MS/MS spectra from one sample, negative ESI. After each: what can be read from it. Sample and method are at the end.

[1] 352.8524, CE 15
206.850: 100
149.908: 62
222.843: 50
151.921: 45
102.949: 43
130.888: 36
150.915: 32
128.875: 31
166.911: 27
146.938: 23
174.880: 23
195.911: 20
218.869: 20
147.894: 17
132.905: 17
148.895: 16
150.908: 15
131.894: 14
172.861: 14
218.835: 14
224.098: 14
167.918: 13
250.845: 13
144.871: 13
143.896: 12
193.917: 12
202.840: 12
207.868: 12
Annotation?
Reads as inorganic or metal-containing ion. A better scan would help confirm this. Confidence 0.78. Retention 13.9 min.

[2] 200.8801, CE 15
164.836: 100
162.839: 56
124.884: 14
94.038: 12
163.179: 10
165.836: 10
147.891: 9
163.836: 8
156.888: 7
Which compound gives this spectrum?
Reads as inorganic or metal-containing ion. Confidence 0.80. The spectrum may be mixed. Retention 13.6 min.

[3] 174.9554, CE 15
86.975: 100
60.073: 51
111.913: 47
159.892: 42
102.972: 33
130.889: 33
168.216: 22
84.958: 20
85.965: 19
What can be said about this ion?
Reads as inorganic or metal-containing ion. A better scan would help confirm this. Confidence 0.78. Retention 13.7 min.

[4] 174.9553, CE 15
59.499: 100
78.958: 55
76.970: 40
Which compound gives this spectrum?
Reads as inorganic or metal-containing ion. A better scan would help confirm this. Confidence 0.78. Retention 13.9 min.

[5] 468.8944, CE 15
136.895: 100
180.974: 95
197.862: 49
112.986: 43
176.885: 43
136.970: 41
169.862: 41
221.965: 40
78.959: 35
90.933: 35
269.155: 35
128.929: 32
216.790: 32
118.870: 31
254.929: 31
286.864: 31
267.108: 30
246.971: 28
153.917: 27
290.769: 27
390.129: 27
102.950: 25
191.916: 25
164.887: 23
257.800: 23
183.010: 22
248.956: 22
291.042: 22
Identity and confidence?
Reads as inorganic or metal-containing ion. A better scan would help confirm this. Confidence 0.75. Retention 13.4 min.

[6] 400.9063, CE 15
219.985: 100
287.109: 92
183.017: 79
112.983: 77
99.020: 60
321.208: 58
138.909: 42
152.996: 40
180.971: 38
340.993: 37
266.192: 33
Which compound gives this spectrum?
Reads as inorganic or metal-containing ion. A better scan would help confirm this. Confidence 0.78. Retention 12.4 min.

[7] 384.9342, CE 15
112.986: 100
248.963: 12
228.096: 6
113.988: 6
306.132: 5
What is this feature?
Reads as inorganic or metal-containing ion. A better scan would help confirm this. Confidence 0.78. Retention 13.4 min.

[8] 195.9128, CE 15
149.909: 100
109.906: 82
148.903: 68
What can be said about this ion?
Ion formula C5HCl3NO-; adduct and structure open. A better scan would help confirm this. Some main peaks are unassigned, so the spectrum may be mixed. Retention 13.9 min.

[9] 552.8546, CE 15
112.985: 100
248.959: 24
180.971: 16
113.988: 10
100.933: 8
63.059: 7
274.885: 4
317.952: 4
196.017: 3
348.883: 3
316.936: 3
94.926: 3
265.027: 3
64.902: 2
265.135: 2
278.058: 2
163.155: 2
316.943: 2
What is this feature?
Reads as inorganic or metal-containing ion. Confidence 0.80. Retention 13.4 min.

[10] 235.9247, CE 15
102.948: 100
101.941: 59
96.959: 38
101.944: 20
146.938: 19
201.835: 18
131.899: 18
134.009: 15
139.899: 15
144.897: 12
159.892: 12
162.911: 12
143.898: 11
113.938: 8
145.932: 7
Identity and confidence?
Reads as inorganic or metal-containing ion. A better scan would help confirm this. Confidence 0.78. Retention 13.7 min.

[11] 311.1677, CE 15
311.168: 100 <C17H27O3S- precursor>
183.013: 42 <C8H7O3S->
197.027: 8 <C9H9O3S->
206.164: 6
133.068: 6
184.019: 6
119.052: 6 <C5H11OS->
197.033: 5
211.076: 4
222.877: 4
181.026: 4
94.922: 3
132.994: 3
149.098: 3 <C10H13O->
185.007: 3
205.159: 2 <C14H21O->
152.057: 2
100.934: 2
265.150: 2
211.045: 2 <C10H11O3S->
263.723: 2
195.010: 2
Which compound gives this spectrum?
Ion C17H27O3S-, likely [M-H]- of C17H28O3S; structure open. Confidence 0.83. Retention 12.5 min.
Candidates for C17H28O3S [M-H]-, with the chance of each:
4-undecylbenzenesulfonic acid, CCCCCCCCCCCc1ccc(S(=O)(=O)O)cc1 0.17
4-undecan-3-ylbenzenesulfonic acid, CCCCCCCCC(CC)c1ccc(S(=O)(=O)O)cc1 0.04
something else 0.79

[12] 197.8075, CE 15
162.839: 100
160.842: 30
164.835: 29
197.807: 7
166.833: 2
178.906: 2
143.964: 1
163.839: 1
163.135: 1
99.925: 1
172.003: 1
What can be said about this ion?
Reads as inorganic or metal-containing ion. Confidence 0.80. Retention 13.6 min.

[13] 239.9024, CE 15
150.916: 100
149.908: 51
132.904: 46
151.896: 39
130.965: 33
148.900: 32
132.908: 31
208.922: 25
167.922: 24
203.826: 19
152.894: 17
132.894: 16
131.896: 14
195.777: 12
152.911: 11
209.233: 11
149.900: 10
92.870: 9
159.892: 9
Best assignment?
Reads as inorganic or metal-containing ion. A better scan would help confirm this. Confidence 0.78. Retention 13.8 min.

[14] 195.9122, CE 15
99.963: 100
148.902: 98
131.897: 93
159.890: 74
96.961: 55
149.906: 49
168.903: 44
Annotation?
Tentative composition C5HCl3NO-. Some main peaks are unassigned, so the spectrum may be mixed. Retention 13.8 min.

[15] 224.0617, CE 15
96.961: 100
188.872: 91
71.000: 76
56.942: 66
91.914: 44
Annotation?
Reads as multiply charged ion. Another ion of the same compound would help confirm this. Confidence 0.90. Retention 13.7 min.

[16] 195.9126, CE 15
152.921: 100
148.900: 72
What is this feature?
Ion formula C5HCl3NO-; adduct and structure open. A better scan would help confirm this. Some main peaks are unassigned, so the spectrum may be mixed. Retention 14.1 min.

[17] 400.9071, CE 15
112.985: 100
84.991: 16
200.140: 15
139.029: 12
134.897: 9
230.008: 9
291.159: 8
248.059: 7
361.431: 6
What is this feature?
Reads as salt cluster ion (C6O6F9NaK-). A better scan would help confirm this. Confidence 0.92. Retention 13.1 min.

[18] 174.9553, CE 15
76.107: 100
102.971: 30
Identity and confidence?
Reads as inorganic or metal-containing ion. A better scan would help confirm this. Confidence 0.78. Retention 14.0 min.

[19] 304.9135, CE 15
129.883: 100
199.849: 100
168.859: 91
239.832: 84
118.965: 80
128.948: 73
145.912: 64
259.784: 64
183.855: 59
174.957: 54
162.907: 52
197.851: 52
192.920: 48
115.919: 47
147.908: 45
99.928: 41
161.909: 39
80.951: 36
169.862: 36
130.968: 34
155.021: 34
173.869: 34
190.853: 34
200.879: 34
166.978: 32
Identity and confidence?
Reads as inorganic or metal-containing ion. A better scan would help confirm this. Confidence 0.78. Retention 13.6 min.

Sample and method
MS platform: Waters SYNAPT G2-S
